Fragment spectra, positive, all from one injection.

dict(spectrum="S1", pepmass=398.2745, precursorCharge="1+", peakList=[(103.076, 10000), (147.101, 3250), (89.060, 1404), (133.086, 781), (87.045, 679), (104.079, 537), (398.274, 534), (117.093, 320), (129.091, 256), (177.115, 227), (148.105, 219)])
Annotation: [M+NH4]+ of C18H36O8; best candidate, uncertain: C=CCOCCOCCOCCOCCOCCOCCOCCOC. (p = 0.68). It comes off at 226 s.
Fragment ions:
- 398.274 C18H40NO8+ (precursor)
- 147.101 C7H15O3+
- 103.076 C5H11O2+
- 89.060 C4H9O2+
- 87.045 C4H7O2+
Candidates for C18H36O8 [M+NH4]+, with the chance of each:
- C=CCOCCOCCOCCOCCOCCOCCOCCOC, p=0.68
- something else, p=0.32

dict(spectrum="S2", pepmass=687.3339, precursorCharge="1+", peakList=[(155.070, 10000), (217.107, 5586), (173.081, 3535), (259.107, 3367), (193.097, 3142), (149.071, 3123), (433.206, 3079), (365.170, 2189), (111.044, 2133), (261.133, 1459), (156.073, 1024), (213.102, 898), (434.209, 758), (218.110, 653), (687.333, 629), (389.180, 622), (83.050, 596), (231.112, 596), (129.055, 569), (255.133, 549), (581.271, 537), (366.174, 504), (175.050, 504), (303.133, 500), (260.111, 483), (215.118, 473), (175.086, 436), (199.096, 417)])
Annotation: Tentative composition C32H51N2O14+. (p = 0.85). It comes off at 233 s.
Fragment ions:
- 687.333 C32H51N2O14+ (precursor)
- 581.271 C28H41N2O11+
- 365.170 C18H25N2O6+
- 303.133 C16H19N2O4+
- 261.133 C12H21O6+
- 259.107 C14H15N2O3+
- 255.133 C12H19N2O4+
- 231.112 C13H15N2O2+
- 217.107 C10H17O5+
- 215.118 C13H15N2O+
- 213.102 C13H13N2O+
- 199.096 C10H15O4+
- 193.097 C10H13N2O2+
- 175.050 C9H7N2O2+
- 149.071 C8H9N2O+
- 129.055 C6H9O3+
- 111.044 C6H7O2+
- 83.050 C5H7O+

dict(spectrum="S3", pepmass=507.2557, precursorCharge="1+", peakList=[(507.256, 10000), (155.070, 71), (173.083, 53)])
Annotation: [M+K]+ of C22H44O10; best candidate, uncertain: C=CCOCCOCCOCCOCCOCCOCCOCCOCCOCCOC. Another ion of the same compound would help confirm this. (p = 0.54). It comes off at 229 s.

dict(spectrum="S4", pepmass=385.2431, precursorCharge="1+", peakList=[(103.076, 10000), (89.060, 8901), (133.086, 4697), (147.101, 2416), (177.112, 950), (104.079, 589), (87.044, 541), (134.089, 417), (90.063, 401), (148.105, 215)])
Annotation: [M+H]+ of C17H36O9; best candidate, uncertain: COCCOCCOCCOCCOCCOCCOCCOCCO. Class: Organooxygen compounds. (p = 0.53). It comes off at 230 s.
Fragment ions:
- 177.112 C8H17O4+
- 147.101 C7H15O3+
- 103.076 C5H11O2+
- 89.060 C4H9O2+
- 87.044 C4H7O2+
Candidates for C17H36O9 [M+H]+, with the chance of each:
- COCCOCCOCCOCCOCCOCCOCCOCCO, p=0.53
- something else, p=0.47

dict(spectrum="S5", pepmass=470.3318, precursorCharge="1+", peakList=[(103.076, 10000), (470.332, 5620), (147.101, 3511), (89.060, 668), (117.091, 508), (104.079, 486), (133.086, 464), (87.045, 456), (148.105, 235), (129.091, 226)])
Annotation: Tentative composition C22H48NO9+. Another ion of the same compound would help confirm this. (p = 0.73). It comes off at 225 s.
Fragment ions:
- 470.332 C22H48NO9+ (precursor)
- 147.101 C7H15O3+
- 117.091 C6H13O2+
- 103.076 C5H11O2+
- 89.060 C4H9O2+
- 87.045 C4H7O2+

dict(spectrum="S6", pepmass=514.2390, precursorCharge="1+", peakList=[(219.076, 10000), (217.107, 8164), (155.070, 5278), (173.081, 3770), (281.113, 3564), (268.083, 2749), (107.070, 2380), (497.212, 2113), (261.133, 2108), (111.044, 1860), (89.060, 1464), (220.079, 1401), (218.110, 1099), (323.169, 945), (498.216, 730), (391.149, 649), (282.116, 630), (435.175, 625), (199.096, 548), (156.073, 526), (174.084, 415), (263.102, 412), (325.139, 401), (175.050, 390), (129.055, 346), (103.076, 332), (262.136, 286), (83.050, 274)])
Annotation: Tentative composition C23H36N3O10+. (p = 0.53). It comes off at 223 s.
Fragment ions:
- 497.212 C23H33N2O10+ (NH3 lost)
- 435.175 C21H27N2O8+ (C2H9NO2 lost)
- 325.139 C15H21N2O6+
- 323.169 C14H27O8+
- 281.113 C13H17N2O5+
- 268.083 C12H14NO6+
- 263.102 C13H15N2O4+
- 261.133 C12H21O6+
- 219.076 C11H11N2O3+
- 217.107 C10H17O5+
- 199.096 C10H15O4+
- 111.044 C6H7O2+
- 107.070 C4H11O3+
- 89.060 C4H9O2+

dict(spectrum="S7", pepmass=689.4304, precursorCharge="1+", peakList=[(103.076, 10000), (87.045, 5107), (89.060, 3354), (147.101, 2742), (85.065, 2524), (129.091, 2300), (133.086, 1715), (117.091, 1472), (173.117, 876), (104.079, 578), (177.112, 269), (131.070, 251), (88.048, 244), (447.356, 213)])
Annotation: Tentative composition C32H65O15+. (p = 0.86). It comes off at 226 s.
Fragment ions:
- 173.117 C9H17O3+
- 147.101 C7H15O3+
- 129.091 C7H13O2+
- 117.091 C6H13O2+
- 103.076 C5H11O2+
- 89.060 C4H9O2+
- 87.045 C4H7O2+
- 85.065 C5H9O+

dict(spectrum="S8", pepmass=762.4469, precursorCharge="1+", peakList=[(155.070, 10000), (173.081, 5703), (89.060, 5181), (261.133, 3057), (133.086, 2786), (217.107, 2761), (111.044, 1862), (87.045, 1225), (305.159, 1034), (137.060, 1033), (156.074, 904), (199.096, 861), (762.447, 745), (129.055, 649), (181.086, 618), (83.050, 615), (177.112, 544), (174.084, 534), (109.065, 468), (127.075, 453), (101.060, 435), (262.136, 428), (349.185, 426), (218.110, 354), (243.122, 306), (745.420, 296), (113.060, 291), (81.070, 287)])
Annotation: Tentative composition C34H68NO17+. Another ion of the same compound would help confirm this. (p = 0.62). It comes off at 228 s.
Fragment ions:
- 762.447 C34H68NO17+ (precursor)
- 349.185 C16H29O8+
- 305.159 C14H25O7+
- 261.133 C12H21O6+
- 217.107 C10H17O5+
- 199.096 C10H15O4+
- 181.086 C10H13O3+
- 177.112 C8H17O4+
- 137.060 C8H9O2+
- 129.055 C6H9O3+
- 127.075 C7H11O2+
- 111.044 C6H7O2+
- 109.065 C7H9O+
- 101.060 C5H9O2+
- 89.060 C4H9O2+
- 87.045 C4H7O2+
- 83.050 C5H7O+

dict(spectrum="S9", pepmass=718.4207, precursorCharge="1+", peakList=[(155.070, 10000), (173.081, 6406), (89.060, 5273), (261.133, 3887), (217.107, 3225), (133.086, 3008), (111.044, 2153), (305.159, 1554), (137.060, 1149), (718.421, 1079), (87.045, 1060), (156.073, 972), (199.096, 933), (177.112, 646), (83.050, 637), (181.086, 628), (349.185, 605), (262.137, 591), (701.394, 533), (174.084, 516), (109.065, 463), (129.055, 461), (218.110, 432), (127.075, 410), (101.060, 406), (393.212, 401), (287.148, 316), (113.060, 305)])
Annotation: C32H64NO16+; most likely C32H60O16 as [M+NH4]+. No structure assigned. (p = 0.85). It comes off at 225 s.
Fragment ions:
- 718.421 C32H64NO16+ (precursor)
- 701.394 C32H61O16+ (NH3 lost)
- 393.212 C18H33O9+
- 349.185 C16H29O8+
- 305.159 C14H25O7+
- 261.133 C12H21O6+
- 217.107 C10H17O5+
- 199.096 C10H15O4+
- 181.086 C10H13O3+
- 177.112 C8H17O4+
- 137.060 C8H9O2+
- 129.055 C6H9O3+
- 127.075 C7H11O2+
- 111.044 C6H7O2+
- 109.065 C7H9O+
- 101.060 C5H9O2+
- 89.060 C4H9O2+
- 87.045 C4H7O2+
- 83.050 C5H7O+

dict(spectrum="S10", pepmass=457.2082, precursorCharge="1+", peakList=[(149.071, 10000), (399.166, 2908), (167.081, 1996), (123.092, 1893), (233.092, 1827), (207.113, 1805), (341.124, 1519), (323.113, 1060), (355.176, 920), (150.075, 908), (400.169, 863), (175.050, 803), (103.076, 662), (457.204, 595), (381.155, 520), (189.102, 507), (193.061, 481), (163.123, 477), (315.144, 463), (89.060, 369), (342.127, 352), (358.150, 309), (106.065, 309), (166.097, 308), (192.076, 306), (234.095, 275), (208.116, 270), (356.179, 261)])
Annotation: Tentative composition C20H34NaO10+. Another ion of the same compound would help confirm this. Much of the strong signal is not assigned to this ion. It comes off at 227 s.

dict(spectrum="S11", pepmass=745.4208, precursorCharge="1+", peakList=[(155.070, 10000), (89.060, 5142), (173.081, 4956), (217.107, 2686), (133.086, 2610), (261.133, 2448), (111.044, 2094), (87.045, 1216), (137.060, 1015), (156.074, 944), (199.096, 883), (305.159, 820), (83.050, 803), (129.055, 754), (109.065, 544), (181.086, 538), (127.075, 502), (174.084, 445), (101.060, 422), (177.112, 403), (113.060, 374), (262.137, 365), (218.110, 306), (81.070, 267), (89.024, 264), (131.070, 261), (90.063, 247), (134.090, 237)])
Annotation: Tentative composition C34H65O17+. (p = 0.70). It comes off at 228 s.
Fragment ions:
- 305.159 C14H25O7+
- 261.133 C12H21O6+
- 217.107 C10H17O5+
- 199.096 C10H15O4+
- 181.086 C10H13O3+
- 177.112 C8H17O4+
- 137.060 C8H9O2+
- 129.055 C6H9O3+
- 127.075 C7H11O2+
- 111.044 C6H7O2+
- 109.065 C7H9O+
- 101.060 C5H9O2+
- 89.060 C4H9O2+
- 87.045 C4H7O2+
- 83.050 C5H7O+

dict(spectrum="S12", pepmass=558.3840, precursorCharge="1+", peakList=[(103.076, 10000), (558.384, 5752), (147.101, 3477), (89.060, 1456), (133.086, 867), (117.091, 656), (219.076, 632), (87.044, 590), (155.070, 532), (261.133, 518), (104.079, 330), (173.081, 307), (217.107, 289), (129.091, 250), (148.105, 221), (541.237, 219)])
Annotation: C26H56NO11+; most likely C26H52O11 as [M+NH4]+. No structure assigned. (p = 0.86). It comes off at 232 s.
Fragment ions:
- 558.384 C26H56NO11+ (precursor)
- 261.133 C12H21O6+
- 147.101 C7H15O3+
- 117.091 C6H13O2+
- 103.076 C5H11O2+
- 89.060 C4H9O2+
- 87.044 C4H7O2+
Candidates, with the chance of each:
- COCCOCCOCCOCCOCCOCCOCCOCCOCCCCC(=O)OC(C)(C)C as [M+NH4]+ (in silico), p=0.08
- CCCNCCOCCOCCOCCOCCOCCOCCOCCOCCOCCOCCOC as [M+H]+, p=0.07
- COCCOCCOCCOCCOCCOCCOCCOCCOC(C)C(=O)OC(C)CC(C)C as [M+NH4]+, p=0.03
- something else, p=0.82

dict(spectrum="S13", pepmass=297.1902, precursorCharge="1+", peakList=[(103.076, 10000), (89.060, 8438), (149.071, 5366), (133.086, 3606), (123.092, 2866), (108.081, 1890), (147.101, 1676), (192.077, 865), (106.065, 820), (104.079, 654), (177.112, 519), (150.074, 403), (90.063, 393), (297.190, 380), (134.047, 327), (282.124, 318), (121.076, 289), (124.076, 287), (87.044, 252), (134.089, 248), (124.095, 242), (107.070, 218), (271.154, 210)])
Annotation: [M+H]+ of C13H28O7; best candidate, uncertain: hexaethylene glycol monomethyl ether, COCCOCCOCCOCCOCCOCCO. A better scan would help confirm this. (p = 0.60). It comes off at 225 s.
Fragment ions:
- 297.190 C13H29O7+ (precursor)
- 177.112 C8H17O4+
- 147.101 C7H15O3+
- 103.076 C5H11O2+
- 89.060 C4H9O2+
Candidates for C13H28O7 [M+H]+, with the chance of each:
- hexaethylene glycol monomethyl ether, COCCOCCOCCOCCOCCOCCO, p=0.60
- something else, p=0.40

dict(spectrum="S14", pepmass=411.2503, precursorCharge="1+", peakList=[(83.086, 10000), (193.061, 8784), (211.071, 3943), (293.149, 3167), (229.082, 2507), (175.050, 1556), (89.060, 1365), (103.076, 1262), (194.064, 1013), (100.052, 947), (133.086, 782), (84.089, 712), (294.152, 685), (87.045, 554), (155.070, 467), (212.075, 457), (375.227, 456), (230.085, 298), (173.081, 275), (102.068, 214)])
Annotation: By mass alone: 89.060 C4H9O2+, 87.045 C4H7O2+, 83.086 C6H11+. Ranked ion formulas (unconfirmed): C21H35N2O6+ (84% of fragment height). It comes off at 228 s.

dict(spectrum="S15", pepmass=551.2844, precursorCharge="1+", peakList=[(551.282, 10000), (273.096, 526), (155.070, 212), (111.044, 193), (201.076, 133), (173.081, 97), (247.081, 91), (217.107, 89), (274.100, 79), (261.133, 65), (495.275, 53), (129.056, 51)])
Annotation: C24H48KO11+; most likely C24H48O11 as [M+K]+. No structure assigned. Another ion of the same compound would help confirm this. (p = 0.84). It comes off at 232 s.
Fragment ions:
- 551.282 C24H48KO11+ (precursor)
- 273.096 C12H17O7+
- 261.133 C12H21O6+
- 247.081 C10H15O7+
- 217.107 C10H17O5+
- 201.076 C9H13O5+
- 129.056 C6H9O3+
- 111.044 C6H7O2+

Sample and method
Organism or sample type: Homo sapiens
Acquired on: Q Exactive
Preparation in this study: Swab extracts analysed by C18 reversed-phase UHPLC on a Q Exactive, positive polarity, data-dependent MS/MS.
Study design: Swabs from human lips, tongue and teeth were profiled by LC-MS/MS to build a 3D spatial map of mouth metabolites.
Method: C18 RP-UHPLC, Q Exactive, positive mode
Material: mouth swab
Dataset: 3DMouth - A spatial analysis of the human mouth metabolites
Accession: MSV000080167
